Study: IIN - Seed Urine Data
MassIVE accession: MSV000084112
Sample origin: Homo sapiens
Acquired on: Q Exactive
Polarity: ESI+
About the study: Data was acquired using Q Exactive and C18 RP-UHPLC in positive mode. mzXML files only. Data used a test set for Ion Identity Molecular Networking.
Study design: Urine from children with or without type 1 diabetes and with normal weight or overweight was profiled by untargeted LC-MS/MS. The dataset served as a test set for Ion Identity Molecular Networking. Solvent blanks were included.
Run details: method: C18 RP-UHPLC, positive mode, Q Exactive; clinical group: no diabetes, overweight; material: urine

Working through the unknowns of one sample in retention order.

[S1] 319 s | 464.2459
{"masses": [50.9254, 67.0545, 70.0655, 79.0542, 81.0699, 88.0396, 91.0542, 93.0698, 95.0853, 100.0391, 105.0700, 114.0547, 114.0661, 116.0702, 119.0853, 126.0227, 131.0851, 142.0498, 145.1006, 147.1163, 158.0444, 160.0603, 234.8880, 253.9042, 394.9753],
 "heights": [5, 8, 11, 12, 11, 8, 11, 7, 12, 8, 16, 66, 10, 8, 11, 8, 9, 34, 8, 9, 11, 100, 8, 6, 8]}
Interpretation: Tentative formulas, best first: C25H38NO5S+ (score 0.66, explains 92%). Assuming C25H38NO5S+: main product ions: 160.0603 C6H10NO4+, 158.0444 C6H8NO4+, 147.1163 C11H15+, 145.1006 C11H13+, 142.0498 C6H8NO3+, 131.0851 C10H11+, 126.0227 C2H8NO3S+, 119.0853 C9H11+, 116.0702 C5H10NO2+, 114.0547 C5H8NO2+, 105.0700 C8H9+, 100.0391 C4H6NO2+, 95.0853 C7H11+, 93.0698 C7H9+, 91.0542 C7H7+, 88.0396 C3H6NO2+, 81.0699 C6H9+, 79.0542 C6H7+, 70.0655 C4H8N+, 67.0545 C5H7+. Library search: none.

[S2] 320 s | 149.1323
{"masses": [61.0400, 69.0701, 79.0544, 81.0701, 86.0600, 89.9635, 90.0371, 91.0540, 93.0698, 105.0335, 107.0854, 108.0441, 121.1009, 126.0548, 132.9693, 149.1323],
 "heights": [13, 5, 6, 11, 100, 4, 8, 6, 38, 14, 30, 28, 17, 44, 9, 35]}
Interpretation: Composition C11H17+; not identified further. Some main peaks are unassigned, so the spectrum may be mixed.

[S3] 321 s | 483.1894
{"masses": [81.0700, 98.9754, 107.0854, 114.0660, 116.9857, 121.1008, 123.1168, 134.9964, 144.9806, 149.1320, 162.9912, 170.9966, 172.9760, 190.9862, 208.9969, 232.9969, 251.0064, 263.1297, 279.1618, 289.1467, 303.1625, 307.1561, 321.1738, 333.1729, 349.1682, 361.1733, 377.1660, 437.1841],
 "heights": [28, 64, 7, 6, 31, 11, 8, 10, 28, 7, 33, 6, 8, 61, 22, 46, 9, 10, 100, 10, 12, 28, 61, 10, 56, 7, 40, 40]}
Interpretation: Mass differences fit CH2O2 to 437.1841. Fragments with one fitting formula: 149.1320 C11H17+, 123.1168 C9H15+, 121.1008 C9H13+, 114.0660 C4H8N3O+, 107.0854 C8H11+, 81.0700 C6H9+. Formula: undetermined. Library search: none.

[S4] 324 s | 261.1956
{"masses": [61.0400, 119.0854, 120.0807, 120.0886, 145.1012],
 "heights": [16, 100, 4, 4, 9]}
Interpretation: Tentative composition C16H25N2O+.
Assigned peaks: 119.0854 C9H11+ (loss of C7H14N2O); 145.1012 C11H13+ (loss of C5H12N2O)

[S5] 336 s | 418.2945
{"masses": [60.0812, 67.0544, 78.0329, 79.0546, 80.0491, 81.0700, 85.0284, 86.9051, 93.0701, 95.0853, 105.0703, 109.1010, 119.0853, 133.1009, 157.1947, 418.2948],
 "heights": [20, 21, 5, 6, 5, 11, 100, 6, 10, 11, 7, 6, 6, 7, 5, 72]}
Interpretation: Tentatively the lipid CAR 18:5 (C25H39NO4, [M+H]+).
Assigned peaks: 60.0812 C3H10N+; 67.0544 C5H7+; 78.0329 C5H4N+; 79.0546 C6H7+; 80.0491 C5H6N+; 81.0700 C6H9+; 85.0284 C4H5O2+; 93.0701 C7H9+; 95.0853 C7H11+; 105.0703 C8H9+; 109.1010 C8H13+; 119.0853 C9H11+; 133.1009 C10H13+; 157.1947 C11H25+; 418.2948 C25H40NO4+ precursor

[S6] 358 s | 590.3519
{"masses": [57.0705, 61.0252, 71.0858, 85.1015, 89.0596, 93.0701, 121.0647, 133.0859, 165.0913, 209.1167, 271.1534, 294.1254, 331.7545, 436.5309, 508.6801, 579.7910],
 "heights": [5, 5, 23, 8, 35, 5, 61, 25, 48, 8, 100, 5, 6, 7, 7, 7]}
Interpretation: Tentative formulas, best first: C29H52NO11+ (score 0.61, explains 81%). Assuming C29H52NO11+: fragments: 271.1534 C14H23O5+, 209.1167 C12H17O3+, 165.0913 C10H13O2+, 133.0859 C6H13O3+, 121.0647 C8H9O+, 93.0701 C7H9+, 89.0596 C4H9O2+, 85.1015 C6H13+, 71.0858 C5H11+, 57.0705 C4H9+. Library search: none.

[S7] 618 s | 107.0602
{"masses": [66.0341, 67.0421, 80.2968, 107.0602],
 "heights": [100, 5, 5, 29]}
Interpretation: Composition C6H7N2+; not identified further.
Assigned peaks: 66.0341 C4H4N+ (loss of C2H3N); 107.0602 C6H7N2+ precursor

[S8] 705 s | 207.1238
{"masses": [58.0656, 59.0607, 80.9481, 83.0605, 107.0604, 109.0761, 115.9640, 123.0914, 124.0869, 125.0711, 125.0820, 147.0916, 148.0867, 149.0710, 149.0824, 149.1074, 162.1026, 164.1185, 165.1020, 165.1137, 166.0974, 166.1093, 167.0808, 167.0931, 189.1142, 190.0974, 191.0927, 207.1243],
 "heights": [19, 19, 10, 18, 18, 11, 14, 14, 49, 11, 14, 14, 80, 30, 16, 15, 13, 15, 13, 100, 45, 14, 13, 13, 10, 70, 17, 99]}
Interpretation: Composition C10H15N4O+; not identified further. This scan alone may not settle the call.
Assigned peaks: 58.0656 C3H8N+ (loss of C7H7N3O); 59.0607 C2H7N2+ (loss of C8H8N2O); 83.0605 C4H7N2+ (loss of C6H8N2O); 107.0604 C6H7N2+ (loss of C4H8N2O); 109.0761 C6H9N2+ (loss of C4H6N2O); 123.0914 C7H11N2+ (loss of C3H4N2O); 124.0869 C6H10N3+ (loss of C4H5NO); 125.0711 C6H9N2O+ (loss of C4H6N2); 125.0820 C5H9N4+ (loss of C5H6O); 147.0916 C9H11N2+ (loss of CH4N2O); 148.0867 C8H10N3+ (loss of C2H5NO); 149.0710 C8H9N2O+ (loss of C2H6N2); 149.0824 C7H9N4+ (loss of C3H6O); 149.1074 C9H13N2+ (loss of CH2N2O); 162.1026 C9H12N3+ (loss of CH3NO); 164.1185 C9H14N3+ (loss of HNCO); 165.1020 C9H13N2O+ (loss of CH2N2); 165.1137 C8H13N4+ (loss of C2H2O); 166.0974 C8H12N3O+ (loss of C2H3N); 166.1093 C9H14N2O+•; 167.0931 C7H11N4O+ (loss of C3H4); 189.1142 C10H13N4+ (loss of H2O); 190.0974 C10H12N3O+ (loss of NH3); 191.0927 C9H11N4O+ (loss of CH4); 207.1243 C10H15N4O+ precursor

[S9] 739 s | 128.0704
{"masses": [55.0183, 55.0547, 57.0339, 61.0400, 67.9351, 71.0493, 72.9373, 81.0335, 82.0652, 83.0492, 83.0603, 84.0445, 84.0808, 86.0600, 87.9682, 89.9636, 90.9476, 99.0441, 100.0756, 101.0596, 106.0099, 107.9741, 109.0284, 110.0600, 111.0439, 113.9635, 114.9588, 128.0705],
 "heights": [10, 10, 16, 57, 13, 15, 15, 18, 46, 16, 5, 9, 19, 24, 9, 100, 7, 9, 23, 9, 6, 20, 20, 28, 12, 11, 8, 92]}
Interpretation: Composition C6H10NO2+; not identified further.
